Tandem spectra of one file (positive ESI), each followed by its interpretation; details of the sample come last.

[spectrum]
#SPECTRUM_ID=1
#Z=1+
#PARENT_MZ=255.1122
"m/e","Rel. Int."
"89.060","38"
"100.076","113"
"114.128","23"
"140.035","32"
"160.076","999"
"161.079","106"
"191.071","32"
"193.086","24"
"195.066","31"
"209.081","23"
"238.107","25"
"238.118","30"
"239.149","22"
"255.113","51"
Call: Fragments with one fitting formula: 100.076 C5H10NO+. Tentative formulas, best first: C15H15N2O2+ (52% of fragment height). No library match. Eluted at 0.9 min.

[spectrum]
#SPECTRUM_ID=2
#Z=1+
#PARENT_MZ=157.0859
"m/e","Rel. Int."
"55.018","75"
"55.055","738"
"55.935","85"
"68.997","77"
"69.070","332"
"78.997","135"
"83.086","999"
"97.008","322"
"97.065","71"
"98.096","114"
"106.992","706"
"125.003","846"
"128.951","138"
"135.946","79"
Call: Ion formula C8H13O3+; adduct and structure open. May be an in-source fragment. Much of the strong signal is not assigned to this ion. Eluted at 2.6 min.

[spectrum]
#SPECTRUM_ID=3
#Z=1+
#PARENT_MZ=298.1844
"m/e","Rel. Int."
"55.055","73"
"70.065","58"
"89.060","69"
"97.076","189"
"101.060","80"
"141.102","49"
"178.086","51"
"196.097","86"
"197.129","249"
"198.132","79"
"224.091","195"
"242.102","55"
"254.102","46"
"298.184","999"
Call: Fragments with one fitting formula: 141.102 C7H13N2O+, 101.060 C5H9O2+, 97.076 C5H9N2+, 89.060 C4H9O2+, 70.065 C4H8N+, 55.055 C4H7+. No formula scored well. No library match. Eluted at 2.1 min.

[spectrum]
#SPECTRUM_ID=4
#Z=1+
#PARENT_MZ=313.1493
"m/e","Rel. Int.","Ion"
"84.081","328","C5H10N+"
"166.086","27",""
"192.102","21",""
"208.097","45",""
"213.048","36","C12H9N2S+"
"230.075","28","C12H12N3S+ loss of C5H9N"
"236.092","100",""
"250.107","21",""
"256.090","674","C14H14N3S+ loss of C3H7N"
"257.094","107",""
"260.092","68",""
"278.102","77",""
"282.106","42","C16H16N3S+ loss of CH5N"
"313.148","999","C17H21N4S+ precursor"
Call: Tentative composition C17H21N4S+. This scan alone may not settle the call. Estimated probability 0.71. Eluted at 1.9 min.
Chance of each structure for C17H20N4S [M+H]+: olanzapine, Cc1cc2c(s1)Nc1ccccc1N=C2N1CCN(C)CC1 (0.43); something else (0.57)

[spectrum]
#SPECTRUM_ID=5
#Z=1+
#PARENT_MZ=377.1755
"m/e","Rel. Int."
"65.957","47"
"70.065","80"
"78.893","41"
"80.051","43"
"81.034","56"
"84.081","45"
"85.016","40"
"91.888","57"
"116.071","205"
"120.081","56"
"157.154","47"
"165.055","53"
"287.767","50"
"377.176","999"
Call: Fragments with one fitting formula: 120.081 C8H10N+, 116.071 C5H10NO2+, 84.081 C5H10N+, 81.034 C5H5O+, 70.065 C4H8N+. No formula scored well. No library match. Eluted at 2.0 min.

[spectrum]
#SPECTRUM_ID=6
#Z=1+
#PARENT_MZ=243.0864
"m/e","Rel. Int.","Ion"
"109.065","106","C7H9O+"
"137.060","197","C8H9O2+"
"138.091","103",""
"140.047","563","C7H8O3+•"
"155.070","999","C8H11O3+ loss of C3H4O3"
"165.055","250","C9H9O3+ loss of C2H6O3"
"179.070","163","C10H11O3+ loss of CH2O2 + H2O"
"181.050","610","C9H9O4+ loss of C2H6O2"
"193.050","237","C10H9O4+ loss of CH6O2"
"198.113","576",""
"207.065","220","C11H11O4+ loss of 2 H2O"
"225.076","168","C11H13O5+ loss of H2O"
"226.107","180",""
"243.086","161","C11H15O6+ precursor"
Call: [M+H]+ of C11H14O6; a weak lead is 2,3-dihydroxy-1-(4-hydroxy-3,5-dimethoxyphenyl)propan-1-one, COc1cc(C(=O)C(O)CO)cc(OC)c1O or something close to it. Estimated probability 0.51. Eluted at 1.2 min.
Chance of each structure for C11H14O6 [M+H]+: 2,3-dihydroxy-1-(4-hydroxy-3,5-dimethoxyphenyl)propan-1-one, COc1cc(C(=O)C(O)CO)cc(OC)c1O (0.42); something else (0.58)

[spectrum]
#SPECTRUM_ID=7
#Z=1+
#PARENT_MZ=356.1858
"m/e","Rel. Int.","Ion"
"58.066","166","C3H8N+"
"70.065","256","C4H8N+"
"72.081","780","C4H10N+"
"81.034","172","C5H5O+"
"84.081","161","C5H10N+"
"86.096","297","C5H12N+"
"98.096","648","C6H12N+"
"114.091","520","C6H12NO+"
"116.071","238","C5H10NO2+"
"200.103","292",""
"206.118","175","C12H16NO2+"
"214.108","159","C10H16NO4+"
"280.109","128","C18H16O3+•"
"356.185","999","C21H26NO4+ precursor"
Call: Tentative composition C21H26NO4+. Estimated probability 0.61. Eluted at 2.5 min.

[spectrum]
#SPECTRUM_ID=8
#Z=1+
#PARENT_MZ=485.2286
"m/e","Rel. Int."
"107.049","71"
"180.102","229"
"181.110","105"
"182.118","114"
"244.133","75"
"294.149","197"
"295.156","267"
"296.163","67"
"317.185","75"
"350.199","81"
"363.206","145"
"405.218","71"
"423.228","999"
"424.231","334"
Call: Fragments with one fitting formula: 107.049 C7H7O+. No formula scored well. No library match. Eluted at 2.5 min.

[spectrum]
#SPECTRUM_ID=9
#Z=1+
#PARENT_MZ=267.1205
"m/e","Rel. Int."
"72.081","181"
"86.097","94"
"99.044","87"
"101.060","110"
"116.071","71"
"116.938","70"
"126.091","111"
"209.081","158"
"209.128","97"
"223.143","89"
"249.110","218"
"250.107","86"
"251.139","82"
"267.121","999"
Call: Precursor loses H2O to 249.110. Fragments with one fitting formula: 126.091 C7H12NO+, 116.071 C5H10NO2+, 101.060 C5H9O2+, 99.044 C5H7O2+, 86.097 C5H12N+, 72.081 C4H10N+. No formula scored well. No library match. Eluted at 2.2 min.

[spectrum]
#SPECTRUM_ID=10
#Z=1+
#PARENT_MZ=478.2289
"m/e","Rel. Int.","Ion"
"69.034","186","C4H5O+"
"70.066","105",""
"85.029","159","C4H5O2+"
"87.044","274","C4H7O2+"
"89.060","999","C4H9O2+"
"90.063","231",""
"97.028","273","C5H5O2+"
"107.049","356","C7H7O+"
"115.039","400","C5H7O3+"
"133.050","268","C5H9O4+"
"133.086","419","C6H13O3+"
"134.090","110",""
"149.059","143","C9H9O2+"
"149.096","152","C10H13O+"
Call: [M+NH4]+ of C21H32O11; probably CC(CCc1ccc(O)cc1)OC1OC(COC2OCC(O)(CO)C2O)C(O)C(O)C1O or a near isomer. Estimated probability 0.83. Eluted at 2.6 min.
Chance of each structure for C21H32O11 [M+NH4]+: CC(CCc1ccc(O)cc1)OC1OC(COC2OCC(O)(CO)C2O)C(O)C(O)C1O (0.21); something else (0.79)

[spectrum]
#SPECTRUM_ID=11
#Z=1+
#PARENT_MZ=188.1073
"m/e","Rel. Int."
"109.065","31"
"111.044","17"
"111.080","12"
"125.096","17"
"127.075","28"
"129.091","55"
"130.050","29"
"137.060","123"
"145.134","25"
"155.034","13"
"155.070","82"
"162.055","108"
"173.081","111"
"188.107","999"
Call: Fragments with one fitting formula: 109.065 C7H9O+. No formula scored well. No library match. Eluted at 1.5 min.

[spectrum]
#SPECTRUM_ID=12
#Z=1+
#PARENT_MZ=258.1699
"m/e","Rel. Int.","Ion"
"86.097","465","C5H12N+"
"91.889","227",""
"95.049","181","C6H7O+"
"98.096","999","C6H12N+"
"100.076","307","C5H10NO+"
"100.112","174","C6H14N+"
"101.060","180","C5H9O2+"
"109.065","170","C7H9O+"
"116.071","211","C5H10NO2+"
"126.091","281","C7H12NO+"
"145.134","243",""
"166.086","362",""
"233.896","171",""
"241.107","208",""
Call: Tentative composition C13H24NO4+. Estimated probability 0.79. Eluted at 2.0 min.

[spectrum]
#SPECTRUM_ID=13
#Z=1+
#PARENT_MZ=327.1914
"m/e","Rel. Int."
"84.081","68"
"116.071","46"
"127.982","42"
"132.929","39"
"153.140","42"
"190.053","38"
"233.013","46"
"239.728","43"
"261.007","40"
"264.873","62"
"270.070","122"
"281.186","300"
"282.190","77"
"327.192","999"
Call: Tentative composition C16H27N2O5+. This spectrum alone may not be enough to confirm it. Eluted at 1.8 min.

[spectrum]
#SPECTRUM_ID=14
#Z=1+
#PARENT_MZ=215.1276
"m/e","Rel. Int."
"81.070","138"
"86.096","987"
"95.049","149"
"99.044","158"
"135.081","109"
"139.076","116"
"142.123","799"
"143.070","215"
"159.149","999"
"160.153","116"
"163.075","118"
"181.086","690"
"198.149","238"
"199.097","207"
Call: Fragments with one fitting formula: 143.070 C7H11O3+, 142.123 C8H16NO+, 139.076 C8H11O2+, 99.044 C5H7O2+, 95.049 C6H7O+, 86.096 C5H12N+, 81.070 C6H9+. No formula scored well. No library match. Eluted at 2.2 min.

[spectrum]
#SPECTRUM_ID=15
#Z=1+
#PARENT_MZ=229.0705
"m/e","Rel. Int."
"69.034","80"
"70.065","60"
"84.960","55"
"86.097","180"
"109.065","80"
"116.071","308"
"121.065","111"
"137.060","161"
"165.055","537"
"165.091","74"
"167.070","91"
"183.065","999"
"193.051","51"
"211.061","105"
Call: Precursor loses H2O to 211.061, CH2O2 to 183.065, CH2O2 + H2O to 165.055. Fragments with one fitting formula: 137.060 C8H9O2+, 121.065 C8H9O+, 109.065 C7H9O+, 70.065 C4H8N+, 69.034 C4H5O+. No formula scored well. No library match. Eluted at 1.5 min.

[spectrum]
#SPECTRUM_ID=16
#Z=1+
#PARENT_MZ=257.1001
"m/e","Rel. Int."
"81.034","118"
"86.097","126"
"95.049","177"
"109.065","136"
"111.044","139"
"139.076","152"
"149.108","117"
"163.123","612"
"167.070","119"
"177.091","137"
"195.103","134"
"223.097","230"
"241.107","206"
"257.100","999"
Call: Fragments with one fitting formula: 149.108 C9H13N2+, 111.044 C6H7O2+, 95.049 C6H7O+, 86.097 C5H12N+, 81.034 C5H5O+. No formula scored well. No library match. Eluted at 2.2 min.

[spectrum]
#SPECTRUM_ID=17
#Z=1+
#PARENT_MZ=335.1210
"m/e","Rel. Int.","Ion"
"86.097","74","C5H12N+"
"101.060","60","C5H9O2+"
"102.074","54",""
"107.049","62","C7H7O+"
"113.068","53","C3H10N2NaO+"
"120.081","81","C8H10N+"
"132.823","63",""
"134.970","53",""
"167.071","117","C9H11O3+"
"200.103","78",""
"206.118","67","C12H16NO2+"
"222.238","58",""
"275.100","193","C12H16N2NaO4+ loss of C2H4O2"
"335.121","999","C14H20N2NaO6+ precursor"
Call: Tentative composition C14H20N2NaO6+. This ion alone may not settle the call. Estimated probability 0.56. Eluted at 1.9 min.

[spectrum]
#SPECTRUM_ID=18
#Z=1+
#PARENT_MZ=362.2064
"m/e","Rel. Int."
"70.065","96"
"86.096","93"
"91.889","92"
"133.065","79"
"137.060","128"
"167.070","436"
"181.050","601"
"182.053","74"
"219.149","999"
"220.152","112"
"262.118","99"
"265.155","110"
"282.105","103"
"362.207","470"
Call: Fragments with one fitting formula: 137.060 C8H9O2+, 86.096 C5H12N+, 70.065 C4H8N+. No formula scored well. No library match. Eluted at 2.0 min.

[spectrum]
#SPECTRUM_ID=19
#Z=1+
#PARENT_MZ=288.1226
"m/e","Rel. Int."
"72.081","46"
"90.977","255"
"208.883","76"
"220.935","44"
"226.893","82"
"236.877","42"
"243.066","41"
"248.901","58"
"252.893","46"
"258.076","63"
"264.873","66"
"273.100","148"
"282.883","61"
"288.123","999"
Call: Ion formula C16H18NO4+; adduct and structure open. This scan alone may not settle the call. Eluted at 1.7 min.

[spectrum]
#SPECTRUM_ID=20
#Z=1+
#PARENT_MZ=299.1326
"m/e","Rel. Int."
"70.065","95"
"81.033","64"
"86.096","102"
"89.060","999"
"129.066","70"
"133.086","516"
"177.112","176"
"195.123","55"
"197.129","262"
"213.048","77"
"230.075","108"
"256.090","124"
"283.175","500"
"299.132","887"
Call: Tentative composition C16H19N4S+. This scan alone may not settle the call. Much of the strong signal is not assigned to this ion. Eluted at 1.8 min.

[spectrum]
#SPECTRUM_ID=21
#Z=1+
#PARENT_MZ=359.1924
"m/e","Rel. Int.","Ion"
"72.081","152","C4H10N+"
"86.060","577","C4H8NO+"
"86.096","173","C5H12N+"
"87.044","259","C4H7O2+"
"100.076","222","C5H10NO+"
"104.071","256","C4H10NO2+"
"111.055","203","C5H7N2O+"
"112.076","210","C6H10NO+"
"167.081","211","C8H11N2O2+"
"168.102","175","C9H14NO2+"
"196.097","143","C10H14NO3+"
"200.104","381","C8H14N3O3+"
"239.103","411","C11H15N2O4+"
"359.192","999","C15H27N4O6+ precursor"
Call: Tentative composition C15H27N4O6+. This spectrum alone may not be enough to confirm it. Estimated probability 0.66. Eluted at 2.0 min.

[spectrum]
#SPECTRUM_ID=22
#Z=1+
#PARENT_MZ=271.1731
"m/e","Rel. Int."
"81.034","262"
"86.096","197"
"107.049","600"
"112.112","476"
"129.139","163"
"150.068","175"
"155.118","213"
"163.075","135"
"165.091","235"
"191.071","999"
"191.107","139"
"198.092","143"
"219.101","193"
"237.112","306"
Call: Fragments with one fitting formula: 129.139 C7H17N2+, 112.112 C7H14N+, 86.096 C5H12N+, 81.034 C5H5O+. No formula scored well. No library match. Eluted at 2.4 min.

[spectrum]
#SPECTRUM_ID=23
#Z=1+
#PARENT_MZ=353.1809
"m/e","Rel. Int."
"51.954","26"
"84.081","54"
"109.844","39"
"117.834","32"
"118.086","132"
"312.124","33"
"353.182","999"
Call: Fragments with one fitting formula: 118.086 C5H12NO2+, 84.081 C5H10N+. No formula scored well. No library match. Eluted at 1.1 min.

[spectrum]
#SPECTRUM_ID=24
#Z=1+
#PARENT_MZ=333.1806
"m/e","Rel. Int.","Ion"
"70.065","36","C4H8N+"
"74.097","30","C4H12N+"
"81.034","23","C5H5O+"
"84.081","32","C5H10N+"
"86.096","24","C5H12N+"
"101.060","30","C5H9O2+"
"120.081","34","C8H10N+"
"122.027","24",""
"233.128","127","C13H17N2O2+"
"235.108","37","C12H15N2O3+ loss of C6H10O"
"315.134","24",""
"316.117","29",""
"317.161","38",""
"333.181","999","C18H25N2O4+ precursor"
Call: Tentative composition C18H25N2O4+. Estimated probability 0.63. Eluted at 2.5 min.

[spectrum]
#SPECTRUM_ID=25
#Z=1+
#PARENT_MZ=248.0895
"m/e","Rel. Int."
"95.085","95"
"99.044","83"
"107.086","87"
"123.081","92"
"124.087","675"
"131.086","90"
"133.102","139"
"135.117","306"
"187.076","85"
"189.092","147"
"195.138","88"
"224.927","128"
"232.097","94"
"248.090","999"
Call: Tentative composition C11H15NNaO4+. This ion alone may not settle the call. Eluted at 2.6 min.

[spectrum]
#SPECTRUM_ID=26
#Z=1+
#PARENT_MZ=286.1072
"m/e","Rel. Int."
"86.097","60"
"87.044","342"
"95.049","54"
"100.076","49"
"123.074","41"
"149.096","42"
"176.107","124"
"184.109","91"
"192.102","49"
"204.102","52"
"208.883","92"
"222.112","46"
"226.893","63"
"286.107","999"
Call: Tentative composition C16H16NO4+. Eluted at 1.3 min.

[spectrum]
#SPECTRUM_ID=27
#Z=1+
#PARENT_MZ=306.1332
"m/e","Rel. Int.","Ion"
"55.055","141","C4H7+"
"70.065","64","C4H8N+"
"83.049","83","C5H7O+"
"84.081","56","C5H10N+"
"101.060","152","C5H9O2+"
"110.903","54",""
"153.091","59","C9H13O2+"
"153.985","60",""
"188.071","271","C11H10NO2+"
"206.081","289","C11H12NO3+"
"217.086","104","C13H13O3+ loss of C3H7NO2"
"264.873","112",""
"268.220","54",""
"306.133","999","C16H20NO5+ precursor"
Call: Tentative composition C16H20NO5+. This scan alone may not settle the call. Estimated probability 0.81. Eluted at 1.4 min.

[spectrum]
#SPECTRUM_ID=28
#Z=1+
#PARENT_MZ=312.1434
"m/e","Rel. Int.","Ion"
"70.065","27",""
"84.081","21",""
"85.065","199","C5H9O+"
"101.060","29",""
"102.091","62","C5H12NO+"
"123.044","29",""
"131.070","34",""
"137.060","22",""
"148.097","999","C6H14NO3+"
"149.100","80",""
"165.055","480","C9H9O3+"
"166.058","67",""
"195.077","67",""
"312.143","212","C15H22NO6+ precursor"
Call: C15H22NO6+; most likely C15H21NO6 as [M+H]+. No structure assigned. This scan alone may not settle the call. Estimated probability 0.75. Eluted at 0.9 min.

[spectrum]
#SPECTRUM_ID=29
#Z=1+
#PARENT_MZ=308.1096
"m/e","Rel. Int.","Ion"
"81.070","33","C6H9+"
"84.081","75","C5H10N+"
"86.096","37","C5H12N+"
"149.826","36",""
"176.065","38",""
"192.030","35",""
"231.022","40",""
"260.089","58","C12H15NNaO4+ loss of CH4O2"
"308.110","999","C13H19NNaO6+ precursor"
Call: C13H19NNaO6+; most likely C13H19NO6 as [M+Na]+. No structure assigned. This ion alone may not settle the call. Estimated probability 0.78. Eluted at 1.1 min.

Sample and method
Organism: Homo sapiens
Instrument: Q Exactive
Preparation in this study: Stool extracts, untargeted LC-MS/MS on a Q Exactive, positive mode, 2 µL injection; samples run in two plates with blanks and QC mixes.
This injection: material: stool; method: positive mode, Q Exactive; clinical group: schizophrenia
Title: Schizophrenia and aging study
Accession: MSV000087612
